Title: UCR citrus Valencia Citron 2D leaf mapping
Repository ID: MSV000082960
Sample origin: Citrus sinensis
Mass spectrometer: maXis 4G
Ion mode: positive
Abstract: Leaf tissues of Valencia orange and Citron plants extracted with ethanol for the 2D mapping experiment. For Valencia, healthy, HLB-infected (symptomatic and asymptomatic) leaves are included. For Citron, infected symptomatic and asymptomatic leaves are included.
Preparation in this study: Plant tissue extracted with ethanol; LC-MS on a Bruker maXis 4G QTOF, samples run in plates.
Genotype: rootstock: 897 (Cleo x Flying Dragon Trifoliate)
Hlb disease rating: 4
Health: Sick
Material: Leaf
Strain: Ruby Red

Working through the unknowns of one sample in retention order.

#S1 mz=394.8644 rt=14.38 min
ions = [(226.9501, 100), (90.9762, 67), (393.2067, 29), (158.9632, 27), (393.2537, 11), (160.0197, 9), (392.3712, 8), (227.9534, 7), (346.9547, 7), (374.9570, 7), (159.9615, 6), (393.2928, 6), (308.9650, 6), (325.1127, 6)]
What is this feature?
Reads as inorganic or metal-containing ion. Estimated probability 0.80.

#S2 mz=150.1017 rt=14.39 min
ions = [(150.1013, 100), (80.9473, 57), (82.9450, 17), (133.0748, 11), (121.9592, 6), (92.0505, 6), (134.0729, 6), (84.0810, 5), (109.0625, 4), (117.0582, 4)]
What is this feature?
Tentative composition C8H12N3+.

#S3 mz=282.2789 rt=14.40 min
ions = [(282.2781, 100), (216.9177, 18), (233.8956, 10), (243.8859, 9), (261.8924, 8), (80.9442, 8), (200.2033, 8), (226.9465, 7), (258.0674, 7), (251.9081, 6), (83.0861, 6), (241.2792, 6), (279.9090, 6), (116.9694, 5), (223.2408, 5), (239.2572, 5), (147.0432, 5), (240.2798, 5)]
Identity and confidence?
Composition C18H36NO+; not identified further. This scan alone may not settle the call.

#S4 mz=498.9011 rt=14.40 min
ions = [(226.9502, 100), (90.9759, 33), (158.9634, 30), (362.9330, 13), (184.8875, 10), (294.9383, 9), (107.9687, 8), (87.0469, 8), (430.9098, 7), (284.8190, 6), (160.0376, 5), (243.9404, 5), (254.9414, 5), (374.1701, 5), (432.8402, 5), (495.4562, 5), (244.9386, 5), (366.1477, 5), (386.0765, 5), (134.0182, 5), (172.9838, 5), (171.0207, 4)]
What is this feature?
Reads as inorganic or metal-containing ion. This scan alone may not settle the call. Estimated probability 0.69.

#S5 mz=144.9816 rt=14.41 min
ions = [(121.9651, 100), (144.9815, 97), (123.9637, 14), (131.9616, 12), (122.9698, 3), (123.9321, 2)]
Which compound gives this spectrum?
Reads as inorganic or metal-containing ion. Estimated probability 0.80.

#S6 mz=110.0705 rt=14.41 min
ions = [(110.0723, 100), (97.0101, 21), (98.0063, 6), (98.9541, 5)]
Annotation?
Tentative composition C5H8N3+.

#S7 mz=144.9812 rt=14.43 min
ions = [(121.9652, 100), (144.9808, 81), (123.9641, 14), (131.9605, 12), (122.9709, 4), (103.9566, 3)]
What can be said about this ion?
Reads as inorganic or metal-containing ion. Estimated probability 0.80.

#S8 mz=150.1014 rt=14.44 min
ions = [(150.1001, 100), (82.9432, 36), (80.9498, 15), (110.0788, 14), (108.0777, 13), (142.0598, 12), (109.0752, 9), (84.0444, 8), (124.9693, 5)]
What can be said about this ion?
Not annotated.

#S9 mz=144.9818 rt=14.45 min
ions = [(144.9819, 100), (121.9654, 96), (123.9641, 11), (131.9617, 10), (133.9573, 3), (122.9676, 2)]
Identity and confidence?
Reads as inorganic or metal-containing ion. Estimated probability 0.80.

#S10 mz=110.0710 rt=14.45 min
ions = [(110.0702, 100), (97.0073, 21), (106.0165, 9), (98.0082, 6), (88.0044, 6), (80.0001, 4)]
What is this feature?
Composition C5H8N3+; not identified further. This scan alone may not settle the call.

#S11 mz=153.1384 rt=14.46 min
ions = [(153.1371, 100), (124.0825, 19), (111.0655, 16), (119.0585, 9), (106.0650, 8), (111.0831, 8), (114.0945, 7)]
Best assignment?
Tentative composition C9H17N2+. This scan alone may not settle the call.

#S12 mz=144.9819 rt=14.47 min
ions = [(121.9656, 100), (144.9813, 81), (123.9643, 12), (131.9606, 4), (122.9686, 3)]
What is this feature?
Reads as inorganic or metal-containing ion. Estimated probability 0.80.

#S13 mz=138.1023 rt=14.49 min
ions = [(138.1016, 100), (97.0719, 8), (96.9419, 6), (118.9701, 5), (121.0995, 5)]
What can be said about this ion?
Tentative composition C7H12N3+.

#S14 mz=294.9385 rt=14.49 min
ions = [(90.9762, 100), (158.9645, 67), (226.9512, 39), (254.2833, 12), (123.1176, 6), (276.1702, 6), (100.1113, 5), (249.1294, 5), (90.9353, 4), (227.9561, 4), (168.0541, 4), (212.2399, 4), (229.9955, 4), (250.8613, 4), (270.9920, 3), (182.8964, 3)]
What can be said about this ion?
Probably not a sample metabolite as such: salt cluster ion, C4O4F6Na3+. Estimated probability 0.97.

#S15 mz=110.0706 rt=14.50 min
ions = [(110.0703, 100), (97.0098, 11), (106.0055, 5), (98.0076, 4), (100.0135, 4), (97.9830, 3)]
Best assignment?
Composition C5H8N3+; not identified further. This scan alone may not settle the call.
